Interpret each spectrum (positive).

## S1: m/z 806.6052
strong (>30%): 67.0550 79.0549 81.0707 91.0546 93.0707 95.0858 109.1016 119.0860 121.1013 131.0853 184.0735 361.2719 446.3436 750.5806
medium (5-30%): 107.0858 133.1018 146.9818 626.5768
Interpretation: Tentative composition C47H85NO7P+. It comes off at 10.5 min. Collision energy 30.
Peaks:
750.5806 C44H81NO6P+ (loss of C3H4O)
184.0735 C5H15NO4P+
133.1018 C10H13+
131.0853 C10H11+
121.1013 C9H13+
119.0860 C9H11+
109.1016 C8H13+
107.0858 C8H11+
95.0858 C7H11+
93.0707 C7H9+
91.0546 C7H7+
81.0707 C6H9+
79.0549 C6H7+
67.0550 C5H7+

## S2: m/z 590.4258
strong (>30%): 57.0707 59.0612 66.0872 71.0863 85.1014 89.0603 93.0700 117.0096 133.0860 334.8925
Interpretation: Tentative composition C31H60NO9+. This spectrum alone may not be enough to confirm it. It comes off at 10.5 min. Collision energy 30.
Peaks:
93.0700 C7H9+
85.1014 C6H13+
71.0863 C5H11+
57.0707 C4H9+
Possible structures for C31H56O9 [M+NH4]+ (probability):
CCCCCCCCCc1ccc(OCCOCCOCCOCCOCCOCCOCCOCCO)cc1, p=30%
CCCCCCCCCc1ccccc1OCCOCCOCCOCCOCCOCCOCCOCCO, p=4%
CCCCCCC(C)(C)c1ccc(OCCOCCOCCOCCOCCOCCOCCOCCO)cc1, p=4%
CCC(C)CCC(CC)c1ccc(OCCOCCOCCOCCOCCOCCOCCOCCO)cc1, p=3%
something else, p=59%

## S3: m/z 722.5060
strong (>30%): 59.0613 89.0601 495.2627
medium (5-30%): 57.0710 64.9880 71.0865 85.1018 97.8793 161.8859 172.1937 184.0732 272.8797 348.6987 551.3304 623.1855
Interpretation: By mass alone: 89.0601 C4H9O2+, 85.1018 C6H13+, 71.0865 C5H11+, 59.0613 C2H7N2+. No formula scored well. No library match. It comes off at 10.6 min. Collision energy 30.

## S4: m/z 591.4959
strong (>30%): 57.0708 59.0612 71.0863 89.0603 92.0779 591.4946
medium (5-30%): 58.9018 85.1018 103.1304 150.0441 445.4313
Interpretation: By mass alone: 89.0603 C4H9O2+, 85.1018 C6H13+, 71.0863 C5H11+, 59.0612 C2H7N2+. No formula scored well. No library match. It comes off at 10.6 min. Collision energy 30.

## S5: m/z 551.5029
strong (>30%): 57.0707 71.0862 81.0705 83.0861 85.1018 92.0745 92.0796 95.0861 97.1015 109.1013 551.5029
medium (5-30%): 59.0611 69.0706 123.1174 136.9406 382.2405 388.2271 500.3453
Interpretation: Tentative composition C35H67O4+. It comes off at 10.6 min. Collision energy 30.
Peaks:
551.5029 C35H67O4+ precursor
123.1174 C9H15+
109.1013 C8H13+
97.1015 C7H13+
95.0861 C7H11+
85.1018 C6H13+
83.0861 C6H11+
81.0705 C6H9+
71.0862 C5H11+
69.0706 C5H9+
57.0707 C4H9+

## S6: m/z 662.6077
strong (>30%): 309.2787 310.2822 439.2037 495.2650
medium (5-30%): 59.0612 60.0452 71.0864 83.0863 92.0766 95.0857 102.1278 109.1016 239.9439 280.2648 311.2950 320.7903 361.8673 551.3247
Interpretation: Tentative composition C42H80NO4+. Much of the strong signal is not assigned to this ion. It comes off at 10.6 min. Collision energy 30.

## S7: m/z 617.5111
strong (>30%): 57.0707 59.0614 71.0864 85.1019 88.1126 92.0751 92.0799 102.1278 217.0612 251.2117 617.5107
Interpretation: The ion is C37H70NaO5+. A better scan would help confirm this. It comes off at 10.6 min. Collision energy 30.

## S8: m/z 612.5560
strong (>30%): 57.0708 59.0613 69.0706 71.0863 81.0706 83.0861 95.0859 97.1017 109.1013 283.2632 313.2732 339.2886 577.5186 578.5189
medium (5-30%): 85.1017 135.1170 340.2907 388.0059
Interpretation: The ion is C37H74NO5+. It comes off at 10.6 min. Collision energy 30.
Peaks:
578.5189 C36H68NO4+ (loss of CH6O)
135.1170 C10H15+
109.1013 C8H13+
97.1017 C7H13+
95.0859 C7H11+
85.1017 C6H13+
83.0861 C6H11+
81.0706 C6H9+
71.0863 C5H11+
69.0706 C5H9+
57.0708 C4H9+

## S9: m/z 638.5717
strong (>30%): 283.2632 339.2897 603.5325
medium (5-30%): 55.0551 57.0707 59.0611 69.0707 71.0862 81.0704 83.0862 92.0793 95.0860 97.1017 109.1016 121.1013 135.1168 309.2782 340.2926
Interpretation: Likely formula C39H72O5 ([M+NH4]+, ion C39H76NO5+). It comes off at 10.6 min. Collision energy 30.
Peaks:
339.2897 C21H39O3+
135.1168 C10H15+
121.1013 C9H13+
109.1016 C8H13+
97.1017 C7H13+
95.0860 C7H11+
83.0862 C6H11+
81.0704 C6H9+
71.0862 C5H11+
69.0707 C5H9+
57.0707 C4H9+
55.0551 C4H7+

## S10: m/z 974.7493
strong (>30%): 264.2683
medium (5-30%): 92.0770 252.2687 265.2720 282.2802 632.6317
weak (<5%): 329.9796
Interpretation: Tentative composition C54H104NO13+. A better scan would help confirm this. It comes off at 10.6 min. Collision energy 30.

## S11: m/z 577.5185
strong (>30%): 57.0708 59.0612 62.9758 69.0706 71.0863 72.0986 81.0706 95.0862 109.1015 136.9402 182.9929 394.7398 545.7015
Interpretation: The ion is C37H69O4+. A better scan would help confirm this. Much of the strong signal is not assigned to this ion. It comes off at 10.7 min. Collision energy 30.

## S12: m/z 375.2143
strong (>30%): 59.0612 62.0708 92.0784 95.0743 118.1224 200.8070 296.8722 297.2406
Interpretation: The ion is C17H36KO6+. Another ion of the same compound would help confirm this. Much of the strong signal is not assigned to this ion. It comes off at 10.7 min. Collision energy 30.

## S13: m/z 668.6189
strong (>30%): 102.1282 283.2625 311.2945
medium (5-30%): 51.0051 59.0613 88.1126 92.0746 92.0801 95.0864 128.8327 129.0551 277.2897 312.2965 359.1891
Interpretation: Tentative composition C41H82NO5+. This spectrum alone may not be enough to confirm it. It comes off at 10.7 min. Collision energy 30.

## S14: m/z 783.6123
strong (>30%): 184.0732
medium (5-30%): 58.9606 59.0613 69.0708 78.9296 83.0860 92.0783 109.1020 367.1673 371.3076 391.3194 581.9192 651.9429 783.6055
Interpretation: Tentative composition C45H85NO7P+. The selected precursor is its M+1 isotope peak. It comes off at 10.7 min. Collision energy 30.

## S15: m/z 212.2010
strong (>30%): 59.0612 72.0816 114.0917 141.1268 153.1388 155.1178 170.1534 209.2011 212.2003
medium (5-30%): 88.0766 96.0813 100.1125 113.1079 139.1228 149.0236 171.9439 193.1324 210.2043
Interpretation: By mass alone: 153.1388 C9H17N2+, 114.0917 C6H12NO+, 100.1125 C6H14N+, 96.0813 C6H10N+, 88.0766 C4H10NO+, 72.0816 C4H10N+. No formula scored well. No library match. It comes off at 10.7 min. Collision energy 30.

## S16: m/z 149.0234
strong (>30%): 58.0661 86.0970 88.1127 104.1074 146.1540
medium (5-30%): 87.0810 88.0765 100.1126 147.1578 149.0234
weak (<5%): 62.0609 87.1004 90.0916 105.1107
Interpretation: No formula scored well. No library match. It comes off at 10.7 min. Collision energy 30.

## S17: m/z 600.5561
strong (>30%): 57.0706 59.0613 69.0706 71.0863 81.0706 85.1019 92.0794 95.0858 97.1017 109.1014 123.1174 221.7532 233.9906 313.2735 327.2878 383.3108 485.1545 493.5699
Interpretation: Tentative composition C36H74NO5+. It comes off at 10.7 min. Collision energy 30.
Peaks:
123.1174 C9H15+
109.1014 C8H13+
97.1017 C7H13+
95.0858 C7H11+
85.1019 C6H13+
81.0706 C6H9+
71.0863 C5H11+
69.0706 C5H9+
57.0706 C4H9+

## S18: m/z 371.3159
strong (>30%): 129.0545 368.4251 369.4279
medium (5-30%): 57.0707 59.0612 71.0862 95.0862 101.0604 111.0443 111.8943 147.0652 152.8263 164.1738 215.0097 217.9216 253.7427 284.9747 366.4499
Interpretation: The ion is C22H43O4+. Much of the strong signal is not assigned to this ion. It comes off at 10.7 min. Collision energy 30.

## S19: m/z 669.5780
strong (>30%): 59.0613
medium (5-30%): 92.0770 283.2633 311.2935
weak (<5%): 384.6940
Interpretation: Tentative composition C39H77N2O6+. Another ion of the same compound would help confirm this. It comes off at 10.7 min. Collision energy 30.
Peaks:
59.0613 C2H7N2+

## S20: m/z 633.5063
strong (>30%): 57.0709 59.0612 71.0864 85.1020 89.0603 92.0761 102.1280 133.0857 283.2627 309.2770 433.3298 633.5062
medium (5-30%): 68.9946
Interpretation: Tentative composition C37H70NaO6+. It comes off at 10.7 min. Collision energy 30.
Peaks:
633.5062 C37H70NaO6+ precursor
433.3298 C25H46NaO4+
309.2770 C18H38NaO2+
85.1020 C6H13+
71.0864 C5H11+
68.9946 CH2NaO2+
57.0709 C4H9+

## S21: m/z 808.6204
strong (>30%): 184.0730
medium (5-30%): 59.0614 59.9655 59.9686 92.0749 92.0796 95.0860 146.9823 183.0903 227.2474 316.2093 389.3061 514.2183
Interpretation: Tentative composition C47H87NO7P+. It comes off at 10.7 min. Collision energy 30.
Peaks:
389.3061 C25H41O3+
184.0730 C9H12O4+•
183.0903 C9H13NO3+•
95.0860 C7H11+

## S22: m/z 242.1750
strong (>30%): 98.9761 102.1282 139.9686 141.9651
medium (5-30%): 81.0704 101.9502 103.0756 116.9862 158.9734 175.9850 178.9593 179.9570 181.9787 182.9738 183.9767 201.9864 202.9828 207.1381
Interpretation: Tentative composition C13H24NO3+. Much of the strong signal is not assigned to this ion. The spectrum may be mixed. It comes off at 10.7 min. Collision energy 30.

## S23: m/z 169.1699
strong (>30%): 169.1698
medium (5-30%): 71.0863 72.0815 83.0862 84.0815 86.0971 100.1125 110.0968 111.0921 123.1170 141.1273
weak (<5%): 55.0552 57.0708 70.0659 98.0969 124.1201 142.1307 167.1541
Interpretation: Tentative composition C10H21N2+. It comes off at 10.8 min. Collision energy 30.
Peaks:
169.1698 C10H21N2+ precursor
123.1170 C9H15+ (loss of CH6N2)
111.0921 C6H11N2+ (loss of C4H10)
110.0968 C7H12N+ (loss of C3H9N)
100.1125 C6H14N+ (loss of C4H7N)
98.0969 C6H12N+ (loss of C4H9N)
86.0971 C5H12N+ (loss of C5H9N)
84.0815 C5H10N+ (loss of C5H11N)
83.0862 C6H11+ (loss of C4H10N2)
72.0815 C4H10N+ (loss of C6H11N)
71.0863 C5H11+ (loss of C5H10N2)
70.0659 C4H8N+ (loss of C6H13N)
57.0708 C4H9+ (loss of C6H12N2)
55.0552 C4H7+ (loss of C6H14N2)

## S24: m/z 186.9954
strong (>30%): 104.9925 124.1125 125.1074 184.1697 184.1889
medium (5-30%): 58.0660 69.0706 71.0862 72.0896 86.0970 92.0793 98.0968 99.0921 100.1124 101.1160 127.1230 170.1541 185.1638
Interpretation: No formula scored well. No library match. It comes off at 10.8 min. Collision energy 30.

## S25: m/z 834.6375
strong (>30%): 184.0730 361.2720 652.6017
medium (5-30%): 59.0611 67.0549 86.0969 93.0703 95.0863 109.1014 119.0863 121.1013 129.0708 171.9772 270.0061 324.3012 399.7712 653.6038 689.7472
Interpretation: Tentative composition C49H89NO7P+. It comes off at 10.8 min. Collision energy 30.
Peaks:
184.0730 C9H12O4+•
129.0708 C10H9+
121.1013 C9H13+
119.0863 C9H11+
109.1014 C8H13+
95.0863 C7H11+
93.0703 C7H9+
86.0969 C5H12N+
67.0549 C5H7+

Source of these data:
Species: Homo sapiens
MS platform: Thermo Q Exactive Orbitrap
Strain: mobilized peripheral blood CD34+ cells
Material: cultured cells
Run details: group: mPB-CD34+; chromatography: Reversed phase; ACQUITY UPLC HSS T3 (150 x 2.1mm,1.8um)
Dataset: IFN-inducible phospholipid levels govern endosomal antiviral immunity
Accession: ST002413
